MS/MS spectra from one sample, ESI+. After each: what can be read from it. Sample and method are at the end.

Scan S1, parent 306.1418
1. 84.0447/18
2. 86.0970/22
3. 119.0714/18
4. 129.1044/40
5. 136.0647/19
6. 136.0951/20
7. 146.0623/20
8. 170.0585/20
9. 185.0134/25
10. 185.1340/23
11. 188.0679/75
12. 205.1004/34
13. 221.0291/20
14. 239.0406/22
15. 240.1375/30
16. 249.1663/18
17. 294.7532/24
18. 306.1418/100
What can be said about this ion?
Small ions: 136.0951 C5H14NO3+, 86.0970 C5H12N+, 84.0447 C4H6NO+. Eluted at 3.5 min.

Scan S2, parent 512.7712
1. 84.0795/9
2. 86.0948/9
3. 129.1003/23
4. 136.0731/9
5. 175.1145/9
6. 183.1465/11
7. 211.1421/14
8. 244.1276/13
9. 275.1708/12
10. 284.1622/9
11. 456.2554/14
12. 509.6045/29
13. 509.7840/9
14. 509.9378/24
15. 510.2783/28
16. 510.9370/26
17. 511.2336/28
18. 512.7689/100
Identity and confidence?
Small ions: 86.0948 C5H12N+, 84.0795 C5H10N+. Eluted at 3.7 min.

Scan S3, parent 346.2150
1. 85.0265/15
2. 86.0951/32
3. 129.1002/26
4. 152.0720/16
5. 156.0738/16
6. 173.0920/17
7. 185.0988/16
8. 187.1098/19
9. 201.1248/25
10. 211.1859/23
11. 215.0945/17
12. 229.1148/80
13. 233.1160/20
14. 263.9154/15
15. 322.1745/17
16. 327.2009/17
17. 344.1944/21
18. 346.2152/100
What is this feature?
Small ions: 86.0951 C5H12N+. Eluted at 3.7 min.

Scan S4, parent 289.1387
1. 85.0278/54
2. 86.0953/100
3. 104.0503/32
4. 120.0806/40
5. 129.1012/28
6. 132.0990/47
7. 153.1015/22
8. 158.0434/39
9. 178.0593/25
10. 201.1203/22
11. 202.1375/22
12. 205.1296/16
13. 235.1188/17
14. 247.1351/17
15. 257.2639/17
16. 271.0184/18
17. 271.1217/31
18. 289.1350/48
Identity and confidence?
Composition C12H21N2O6+; not identified further. This scan alone may not settle the call. Eluted at 3.7 min.

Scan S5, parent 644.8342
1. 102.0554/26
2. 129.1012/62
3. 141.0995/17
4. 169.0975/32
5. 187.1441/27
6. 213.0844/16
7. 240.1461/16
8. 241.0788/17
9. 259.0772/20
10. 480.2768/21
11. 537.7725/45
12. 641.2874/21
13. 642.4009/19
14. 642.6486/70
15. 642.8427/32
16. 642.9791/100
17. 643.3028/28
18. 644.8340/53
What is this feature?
Small ions: 102.0554 C4H8NO2+. Eluted at 3.8 min.

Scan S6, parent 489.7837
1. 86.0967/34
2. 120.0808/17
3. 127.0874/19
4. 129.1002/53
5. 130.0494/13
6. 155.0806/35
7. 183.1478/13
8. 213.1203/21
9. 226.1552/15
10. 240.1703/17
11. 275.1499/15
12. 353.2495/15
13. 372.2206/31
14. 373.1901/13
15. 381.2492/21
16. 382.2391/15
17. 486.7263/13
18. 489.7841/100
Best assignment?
Small ions: 130.0494 C5H8NO3+, 120.0808 C8H10N+, 86.0967 C5H12N+. Eluted at 4.0 min.

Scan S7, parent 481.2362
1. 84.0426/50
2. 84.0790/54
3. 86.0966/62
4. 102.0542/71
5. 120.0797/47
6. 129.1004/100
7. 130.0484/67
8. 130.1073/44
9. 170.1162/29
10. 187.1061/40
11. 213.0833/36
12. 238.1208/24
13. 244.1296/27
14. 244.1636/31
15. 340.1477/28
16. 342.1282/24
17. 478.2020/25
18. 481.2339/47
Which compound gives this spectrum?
Small ions: 120.0797 C8H10N+, 102.0542 C4H8NO2+, 86.0966 C5H12N+. Eluted at 4.1 min.

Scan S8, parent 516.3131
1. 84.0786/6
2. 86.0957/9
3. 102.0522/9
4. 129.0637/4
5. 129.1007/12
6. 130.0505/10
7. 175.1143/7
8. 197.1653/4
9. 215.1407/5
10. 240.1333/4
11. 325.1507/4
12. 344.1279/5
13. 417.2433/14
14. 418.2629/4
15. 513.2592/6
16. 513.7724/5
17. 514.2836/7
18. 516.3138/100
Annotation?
Small ions: 86.0957 C5H12N+. Eluted at 4.1 min.

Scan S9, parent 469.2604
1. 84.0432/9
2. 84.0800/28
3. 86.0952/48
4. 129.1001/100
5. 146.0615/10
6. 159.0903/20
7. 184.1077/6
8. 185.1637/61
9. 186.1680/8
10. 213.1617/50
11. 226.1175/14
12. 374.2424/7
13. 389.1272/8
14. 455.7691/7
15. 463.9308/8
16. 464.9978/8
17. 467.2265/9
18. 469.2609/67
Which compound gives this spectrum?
Small ions: 159.0903 C10H11N2+, 86.0952 C5H12N+, 84.0800 C5H10N+. Eluted at 4.2 min.

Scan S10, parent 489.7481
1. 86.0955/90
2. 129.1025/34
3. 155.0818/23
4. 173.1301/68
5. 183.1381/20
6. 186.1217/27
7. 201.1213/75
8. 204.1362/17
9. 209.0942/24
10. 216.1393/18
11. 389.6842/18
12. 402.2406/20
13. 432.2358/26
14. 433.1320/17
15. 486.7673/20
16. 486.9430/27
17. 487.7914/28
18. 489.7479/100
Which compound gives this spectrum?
Small ions: 129.1025 C6H13N2O+, 86.0955 C5H12N+. Eluted at 4.3 min.

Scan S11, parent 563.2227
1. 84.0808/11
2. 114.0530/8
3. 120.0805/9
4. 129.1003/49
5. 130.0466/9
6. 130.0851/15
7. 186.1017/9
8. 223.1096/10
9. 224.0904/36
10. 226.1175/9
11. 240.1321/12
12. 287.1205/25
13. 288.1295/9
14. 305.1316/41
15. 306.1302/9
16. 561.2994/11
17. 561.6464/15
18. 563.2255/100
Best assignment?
Small ions: 120.0805 C8H10N+, 84.0808 C5H10N+. Eluted at 4.3 min.

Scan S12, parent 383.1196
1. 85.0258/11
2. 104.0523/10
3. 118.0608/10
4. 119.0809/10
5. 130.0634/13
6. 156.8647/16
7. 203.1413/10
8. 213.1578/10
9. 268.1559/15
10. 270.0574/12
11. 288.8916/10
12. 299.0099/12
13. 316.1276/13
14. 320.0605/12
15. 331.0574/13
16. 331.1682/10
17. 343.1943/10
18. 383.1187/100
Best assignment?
Composition C18H20N2NaO6+; not identified further. Another ion of the same compound would help confirm this. Eluted at 4.8 min.

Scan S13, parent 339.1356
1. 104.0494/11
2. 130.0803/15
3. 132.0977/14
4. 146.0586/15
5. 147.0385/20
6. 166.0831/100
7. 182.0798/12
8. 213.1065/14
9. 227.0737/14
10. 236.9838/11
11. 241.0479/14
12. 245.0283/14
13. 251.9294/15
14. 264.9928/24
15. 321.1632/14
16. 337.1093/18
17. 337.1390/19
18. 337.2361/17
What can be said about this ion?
Small ions: 104.0494 C7H6N+. Eluted at 4.9 min.

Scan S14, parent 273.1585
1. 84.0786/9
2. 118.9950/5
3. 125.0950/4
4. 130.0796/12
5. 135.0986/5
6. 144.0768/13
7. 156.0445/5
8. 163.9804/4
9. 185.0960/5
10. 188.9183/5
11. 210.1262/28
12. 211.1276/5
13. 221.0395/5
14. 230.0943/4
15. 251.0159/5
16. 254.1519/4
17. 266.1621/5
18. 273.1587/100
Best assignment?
Ion formula probably C16H21N2O2+. Eluted at 5.1 min.

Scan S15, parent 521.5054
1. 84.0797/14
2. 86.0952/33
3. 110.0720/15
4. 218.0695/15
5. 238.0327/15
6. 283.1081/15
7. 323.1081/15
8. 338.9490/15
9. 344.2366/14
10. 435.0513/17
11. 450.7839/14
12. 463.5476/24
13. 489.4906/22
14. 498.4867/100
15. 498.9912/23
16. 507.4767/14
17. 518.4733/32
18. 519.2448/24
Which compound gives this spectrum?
Small ions: 86.0952 C5H12N+, 84.0797 C5H10N+. Eluted at 5.2 min.

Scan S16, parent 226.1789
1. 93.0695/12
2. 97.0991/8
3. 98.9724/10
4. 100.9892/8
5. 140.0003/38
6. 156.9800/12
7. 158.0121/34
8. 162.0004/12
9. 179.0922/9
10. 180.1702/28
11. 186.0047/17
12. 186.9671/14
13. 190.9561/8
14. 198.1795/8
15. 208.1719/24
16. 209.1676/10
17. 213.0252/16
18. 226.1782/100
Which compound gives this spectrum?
Ion formula probably C13H24NO2+. Eluted at 6.0 min.

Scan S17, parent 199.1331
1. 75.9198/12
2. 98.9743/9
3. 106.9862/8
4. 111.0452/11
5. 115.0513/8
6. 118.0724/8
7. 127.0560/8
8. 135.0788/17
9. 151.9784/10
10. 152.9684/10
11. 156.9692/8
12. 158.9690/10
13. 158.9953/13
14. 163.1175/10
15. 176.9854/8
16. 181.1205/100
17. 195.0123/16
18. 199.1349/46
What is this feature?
Ion formula probably C11H19O3+. Estimated probability 0.82. Eluted at 6.3 min.
Annotated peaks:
- m/z 181.1205 C11H17O2+
- m/z 135.0788 C9H11O+

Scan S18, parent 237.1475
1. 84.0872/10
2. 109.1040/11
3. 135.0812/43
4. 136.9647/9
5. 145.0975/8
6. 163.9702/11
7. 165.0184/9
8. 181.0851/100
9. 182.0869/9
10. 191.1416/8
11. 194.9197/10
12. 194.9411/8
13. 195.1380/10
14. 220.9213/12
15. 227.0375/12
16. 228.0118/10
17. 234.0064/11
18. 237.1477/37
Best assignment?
Composition C14H21O3+; not identified further. Eluted at 6.4 min.

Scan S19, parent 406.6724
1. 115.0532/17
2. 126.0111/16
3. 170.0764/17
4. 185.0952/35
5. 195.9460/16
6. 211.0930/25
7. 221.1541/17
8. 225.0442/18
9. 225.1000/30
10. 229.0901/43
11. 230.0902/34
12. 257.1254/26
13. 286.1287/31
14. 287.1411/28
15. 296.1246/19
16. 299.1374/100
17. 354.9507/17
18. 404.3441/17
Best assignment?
Small ions: 115.0532 C9H7+. Eluted at 6.6 min.

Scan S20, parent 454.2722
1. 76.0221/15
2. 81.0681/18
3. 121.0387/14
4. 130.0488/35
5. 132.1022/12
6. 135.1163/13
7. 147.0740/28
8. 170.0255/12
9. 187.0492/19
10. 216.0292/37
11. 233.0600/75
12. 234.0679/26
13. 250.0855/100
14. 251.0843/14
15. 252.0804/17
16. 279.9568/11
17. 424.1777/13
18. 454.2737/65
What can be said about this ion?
Small ions: 135.1163 C10H15+, 132.1022 C6H14NO2+, 130.0488 C5H8NO3+. Formula candidates: C23H40N3O4S+, score 0.09. Eluted at 6.7 min.

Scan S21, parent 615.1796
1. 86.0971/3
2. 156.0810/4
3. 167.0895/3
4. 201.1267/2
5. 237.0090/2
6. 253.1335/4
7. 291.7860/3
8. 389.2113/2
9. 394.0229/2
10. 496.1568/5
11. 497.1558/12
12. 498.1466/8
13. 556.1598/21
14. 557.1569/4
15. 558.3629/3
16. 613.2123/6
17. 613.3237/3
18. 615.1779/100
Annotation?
Small ions: 156.0810 C11H10N+, 86.0971 C5H12N+. Eluted at 6.8 min.

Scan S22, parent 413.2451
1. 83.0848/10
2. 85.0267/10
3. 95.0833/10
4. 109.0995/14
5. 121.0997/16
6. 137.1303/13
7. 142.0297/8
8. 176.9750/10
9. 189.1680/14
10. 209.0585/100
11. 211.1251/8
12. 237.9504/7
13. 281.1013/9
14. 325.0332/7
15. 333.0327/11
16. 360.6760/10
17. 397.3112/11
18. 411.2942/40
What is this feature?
Small ions: 83.0848 C6H11+. Eluted at 7.0 min.

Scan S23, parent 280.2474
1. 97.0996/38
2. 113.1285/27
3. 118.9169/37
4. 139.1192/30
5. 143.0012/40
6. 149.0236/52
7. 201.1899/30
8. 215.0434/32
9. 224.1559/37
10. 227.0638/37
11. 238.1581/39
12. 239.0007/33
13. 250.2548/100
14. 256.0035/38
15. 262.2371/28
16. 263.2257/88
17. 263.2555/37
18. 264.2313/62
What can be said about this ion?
Losses from the precursor: H2O to 262.2371. Eluted at 7.4 min.

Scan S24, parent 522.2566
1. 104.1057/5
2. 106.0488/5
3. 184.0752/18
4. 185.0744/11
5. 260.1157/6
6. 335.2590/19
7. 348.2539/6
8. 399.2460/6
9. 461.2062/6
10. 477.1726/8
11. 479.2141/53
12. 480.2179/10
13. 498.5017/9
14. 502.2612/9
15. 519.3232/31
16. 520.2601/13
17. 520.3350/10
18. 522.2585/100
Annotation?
Tentatively the lipid LPE 20:5 (C25H42NO7P, [M+Na]+). Another ion of the same compound would help confirm this. Estimated probability 0.51. Eluted at 7.8 min.
Annotated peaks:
- m/z 522.2585 C25H42NNaO7P+ (precursor)
- m/z 479.2141 C23H37NaO7P+
- m/z 461.2062 C23H35NaO6P+
- m/z 335.2590 C24H33N+•
- m/z 184.0752 C12H10NO+
- m/z 106.0488 C3H8NO3+
- m/z 104.1057 C5H14NO+

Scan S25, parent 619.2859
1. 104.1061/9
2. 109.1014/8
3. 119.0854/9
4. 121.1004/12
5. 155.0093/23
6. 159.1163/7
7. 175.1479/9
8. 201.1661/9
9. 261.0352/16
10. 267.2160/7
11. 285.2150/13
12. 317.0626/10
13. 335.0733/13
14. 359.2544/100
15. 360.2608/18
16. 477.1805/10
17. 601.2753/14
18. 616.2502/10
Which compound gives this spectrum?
Probably LPI 20:5, C29H47O12P, as [M+H]+. Estimated probability 0.75. Eluted at 7.8 min.
Annotated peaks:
- m/z 601.2753 C29H46O11P+
- m/z 359.2544 C23H35O3+
- m/z 261.0352 C6H14O9P+
- m/z 175.1479 C13H19+
- m/z 159.1163 C12H15+
- m/z 155.0093 C3H8O5P+
- m/z 121.1004 C9H13+
- m/z 119.0854 C9H11+
- m/z 109.1014 C8H13+

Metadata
Organism: Mus musculus
Instrument: maXis
Study: CalTech murine model autism study
MassIVE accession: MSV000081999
